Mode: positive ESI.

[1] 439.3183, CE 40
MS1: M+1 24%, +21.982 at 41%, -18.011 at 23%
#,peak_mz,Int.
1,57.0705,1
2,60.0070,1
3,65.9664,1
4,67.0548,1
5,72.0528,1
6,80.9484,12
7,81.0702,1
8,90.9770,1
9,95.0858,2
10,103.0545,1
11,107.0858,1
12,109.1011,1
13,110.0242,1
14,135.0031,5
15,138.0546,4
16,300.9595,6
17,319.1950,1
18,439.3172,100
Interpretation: Low-mass fragments fit 110.0242 C5H4NO2+, 109.1011 C8H13+, 107.0858 C8H11+, 103.0545 C8H7+, 95.0858 C7H11+, 81.0702 C6H9+, 67.0548 C5H7+, 57.0705 C4H9+. Formula: undetermined. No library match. RT = 640 s

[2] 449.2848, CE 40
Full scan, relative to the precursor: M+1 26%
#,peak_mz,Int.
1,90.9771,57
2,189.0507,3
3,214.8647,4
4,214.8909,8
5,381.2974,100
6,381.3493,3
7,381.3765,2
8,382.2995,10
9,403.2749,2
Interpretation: Candidate ion formulas, none certain: C23H46O4PS+ 0.08. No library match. RT = 640 s

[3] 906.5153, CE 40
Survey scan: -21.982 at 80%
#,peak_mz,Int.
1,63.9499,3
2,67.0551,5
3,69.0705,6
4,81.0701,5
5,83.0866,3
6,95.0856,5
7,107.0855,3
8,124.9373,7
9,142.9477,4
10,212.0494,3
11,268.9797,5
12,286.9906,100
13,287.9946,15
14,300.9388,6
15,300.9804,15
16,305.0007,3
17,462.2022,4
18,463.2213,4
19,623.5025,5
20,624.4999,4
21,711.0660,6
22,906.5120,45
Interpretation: Low-mass fragments fit 81.0701 C6H9+, 69.0705 C5H9+, 67.0551 C5H7+. Formula: undetermined. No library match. RT = 645 s

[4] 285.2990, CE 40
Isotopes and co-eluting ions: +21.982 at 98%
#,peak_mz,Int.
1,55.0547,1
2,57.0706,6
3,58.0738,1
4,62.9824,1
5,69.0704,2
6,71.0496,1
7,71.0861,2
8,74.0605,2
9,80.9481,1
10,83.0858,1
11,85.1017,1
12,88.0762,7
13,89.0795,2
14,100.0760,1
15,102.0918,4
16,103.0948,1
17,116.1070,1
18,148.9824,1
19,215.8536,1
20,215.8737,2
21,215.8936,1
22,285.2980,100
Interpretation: Low-mass fragments fit 85.1017 C6H13+, 83.0858 C6H11+, 74.0605 C3H8NO+, 71.0861 C5H11+, 71.0496 C4H7O+, 69.0704 C5H9+, 57.0706 C4H9+, 55.0547 C4H7+. Formula: undetermined. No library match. RT = 645 s

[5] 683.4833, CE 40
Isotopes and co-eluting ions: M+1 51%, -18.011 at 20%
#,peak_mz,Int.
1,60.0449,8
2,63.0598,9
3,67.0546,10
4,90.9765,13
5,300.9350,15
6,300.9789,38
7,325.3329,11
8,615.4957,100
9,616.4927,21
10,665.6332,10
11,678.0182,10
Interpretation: Low-mass fragments fit 67.0546 C5H7+, 60.0449 C2H6NO+. Formula: undetermined. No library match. RT = 648 s

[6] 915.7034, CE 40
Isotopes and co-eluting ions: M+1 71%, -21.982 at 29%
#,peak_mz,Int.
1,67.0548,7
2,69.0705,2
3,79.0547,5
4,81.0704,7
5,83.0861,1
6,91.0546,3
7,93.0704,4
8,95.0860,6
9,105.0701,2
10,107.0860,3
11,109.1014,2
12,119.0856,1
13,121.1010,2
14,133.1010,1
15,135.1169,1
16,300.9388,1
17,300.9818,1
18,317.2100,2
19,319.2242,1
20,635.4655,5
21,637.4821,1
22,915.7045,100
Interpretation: Ion C57H96NaO7+, likely [M+Na]+ of C57H96O7; structure open. (p = 0.81). RT = 653 s.
Annotated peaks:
m/z 67.0548 C5H7+
m/z 69.0705 C5H9+
m/z 79.0547 C6H7+
m/z 81.0704 C6H9+
m/z 83.0861 C6H11+
m/z 91.0546 C7H7+
m/z 93.0704 C7H9+
m/z 95.0860 C7H11+
m/z 105.0701 C8H9+
m/z 107.0860 C8H11+
m/z 109.1014 C8H13+
m/z 119.0856 C9H11+
m/z 121.1010 C9H13+
m/z 133.1010 C10H13+
m/z 135.1169 C10H15+
m/z 317.2100 C18H30NaO3+
m/z 319.2242 C18H32NaO3+
m/z 635.4655 C39H64NaO5+
m/z 915.7045 precursor

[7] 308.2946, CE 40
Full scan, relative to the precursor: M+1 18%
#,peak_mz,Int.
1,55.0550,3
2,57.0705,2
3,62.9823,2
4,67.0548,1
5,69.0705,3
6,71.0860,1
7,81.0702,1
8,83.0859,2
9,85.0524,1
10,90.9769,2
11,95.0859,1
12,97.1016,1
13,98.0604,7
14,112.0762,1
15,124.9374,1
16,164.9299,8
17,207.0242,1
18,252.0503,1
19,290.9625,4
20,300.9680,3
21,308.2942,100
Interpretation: Best ion formula, uncertain: C20H38NO+. (p = 0.66). RT = 655 s.
Annotated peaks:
m/z 55.0550 C4H7+
m/z 57.0705 C4H9+
m/z 67.0548 C5H7+
m/z 69.0705 C5H9+
m/z 71.0860 C5H11+
m/z 81.0702 C6H9+
m/z 83.0859 C6H11+
m/z 95.0859 C7H11+
m/z 97.1016 C7H13+
m/z 98.0604 C5H8NO+
m/z 112.0762 C6H10NO+
m/z 308.2942 precursor

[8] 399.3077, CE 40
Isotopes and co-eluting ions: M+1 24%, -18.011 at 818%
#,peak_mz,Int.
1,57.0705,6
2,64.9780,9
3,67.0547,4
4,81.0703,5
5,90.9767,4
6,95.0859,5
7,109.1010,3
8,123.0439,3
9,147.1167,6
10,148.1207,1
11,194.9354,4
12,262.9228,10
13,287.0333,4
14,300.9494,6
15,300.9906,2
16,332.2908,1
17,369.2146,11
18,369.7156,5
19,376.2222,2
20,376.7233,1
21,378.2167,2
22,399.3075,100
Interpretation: Low-mass fragments fit 147.1167 C11H15+, 109.1010 C8H13+, 95.0859 C7H11+, 81.0703 C6H9+, 67.0547 C5H7+, 57.0705 C4H9+. Formula: undetermined. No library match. RT = 656 s

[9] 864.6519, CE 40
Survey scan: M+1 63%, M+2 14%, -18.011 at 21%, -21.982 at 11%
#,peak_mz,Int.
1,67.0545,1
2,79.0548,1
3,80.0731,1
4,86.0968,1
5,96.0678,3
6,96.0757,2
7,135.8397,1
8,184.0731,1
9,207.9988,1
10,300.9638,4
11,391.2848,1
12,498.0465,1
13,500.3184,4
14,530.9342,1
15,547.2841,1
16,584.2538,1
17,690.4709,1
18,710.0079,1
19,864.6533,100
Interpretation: Low-mass fragments fit 86.0968 C5H12N+, 79.0548 C6H7+, 67.0545 C5H7+. Formula: undetermined. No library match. RT = 657 s

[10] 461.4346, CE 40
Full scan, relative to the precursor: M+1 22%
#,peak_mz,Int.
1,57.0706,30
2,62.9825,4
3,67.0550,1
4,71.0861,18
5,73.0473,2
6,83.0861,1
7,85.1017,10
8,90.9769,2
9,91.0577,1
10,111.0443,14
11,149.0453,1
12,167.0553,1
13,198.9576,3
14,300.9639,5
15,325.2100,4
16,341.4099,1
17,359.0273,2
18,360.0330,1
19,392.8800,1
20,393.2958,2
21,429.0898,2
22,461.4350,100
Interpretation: Candidate ion formulas, none certain: C31H57O2+ 0.68. If C31H57O2+: assigned ions: 111.0443 C6H7O2+, 85.1017 C6H13+, 71.0861 C5H11+, 57.0706 C4H9+. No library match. RT = 660 s

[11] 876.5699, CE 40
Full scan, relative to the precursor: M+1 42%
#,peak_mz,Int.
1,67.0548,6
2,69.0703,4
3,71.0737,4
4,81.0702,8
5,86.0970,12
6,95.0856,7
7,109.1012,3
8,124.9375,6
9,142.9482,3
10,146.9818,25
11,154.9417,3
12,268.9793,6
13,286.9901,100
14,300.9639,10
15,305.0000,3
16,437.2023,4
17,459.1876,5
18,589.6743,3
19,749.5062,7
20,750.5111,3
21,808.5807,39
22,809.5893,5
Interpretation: Low-mass fragments fit 95.0856 C7H11+, 86.0970 C5H12N+, 81.0702 C6H9+, 67.0548 C5H7+. Formula: undetermined. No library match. RT = 664 s

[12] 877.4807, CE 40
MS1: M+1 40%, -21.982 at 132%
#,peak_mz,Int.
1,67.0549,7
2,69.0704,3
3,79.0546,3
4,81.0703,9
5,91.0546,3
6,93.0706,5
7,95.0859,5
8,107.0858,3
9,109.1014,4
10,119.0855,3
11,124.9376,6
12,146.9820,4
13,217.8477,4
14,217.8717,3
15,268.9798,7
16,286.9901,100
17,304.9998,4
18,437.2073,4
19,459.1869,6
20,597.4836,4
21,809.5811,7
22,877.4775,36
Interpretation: Low-mass fragments fit 81.0703 C6H9+, 67.0549 C5H7+. Formula: undetermined. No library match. RT = 667 s

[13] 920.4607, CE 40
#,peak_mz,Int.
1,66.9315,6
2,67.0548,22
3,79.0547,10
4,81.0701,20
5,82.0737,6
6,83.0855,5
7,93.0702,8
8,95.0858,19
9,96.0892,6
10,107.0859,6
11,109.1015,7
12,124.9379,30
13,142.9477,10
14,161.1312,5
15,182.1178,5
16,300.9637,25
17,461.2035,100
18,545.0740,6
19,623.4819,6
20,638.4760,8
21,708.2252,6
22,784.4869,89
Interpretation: Low-mass fragments fit 109.1015 C8H13+, 107.0859 C8H11+, 95.0858 C7H11+, 93.0702 C7H9+, 83.0855 C6H11+, 81.0701 C6H9+, 79.0547 C6H7+, 67.0548 C5H7+. Formula: undetermined. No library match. The spectrum may be mixed. RT = 667 s

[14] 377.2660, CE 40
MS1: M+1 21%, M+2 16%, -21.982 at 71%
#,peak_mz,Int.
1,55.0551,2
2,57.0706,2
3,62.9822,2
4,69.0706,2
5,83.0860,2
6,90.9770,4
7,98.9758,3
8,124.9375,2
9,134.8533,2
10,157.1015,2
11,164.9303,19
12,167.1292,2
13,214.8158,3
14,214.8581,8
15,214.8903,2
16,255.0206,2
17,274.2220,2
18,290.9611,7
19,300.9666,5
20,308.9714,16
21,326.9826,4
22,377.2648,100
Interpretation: Low-mass fragments fit 167.1292 C8H15N4+, 157.1015 C12H13+, 83.0860 C6H11+, 69.0706 C5H9+, 57.0706 C4H9+, 55.0551 C4H7+. Formula: undetermined. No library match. RT = 669 s

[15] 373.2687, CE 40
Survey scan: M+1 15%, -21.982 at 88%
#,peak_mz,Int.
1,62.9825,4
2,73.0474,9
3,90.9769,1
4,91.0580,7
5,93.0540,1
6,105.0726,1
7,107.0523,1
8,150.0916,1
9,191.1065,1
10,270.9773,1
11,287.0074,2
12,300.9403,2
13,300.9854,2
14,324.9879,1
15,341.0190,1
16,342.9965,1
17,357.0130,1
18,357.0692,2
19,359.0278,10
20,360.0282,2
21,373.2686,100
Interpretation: Likely siloxane background ion. (p = 0.95). RT = 670 s

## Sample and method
Organism: Triticum aestivum
Instrument: Thermo Q Exactive HF-X Orbitrap
Material: grain
Extract: 80% methanol
Method: positive polarity, C18
Strain: Zhoumai 22
Sample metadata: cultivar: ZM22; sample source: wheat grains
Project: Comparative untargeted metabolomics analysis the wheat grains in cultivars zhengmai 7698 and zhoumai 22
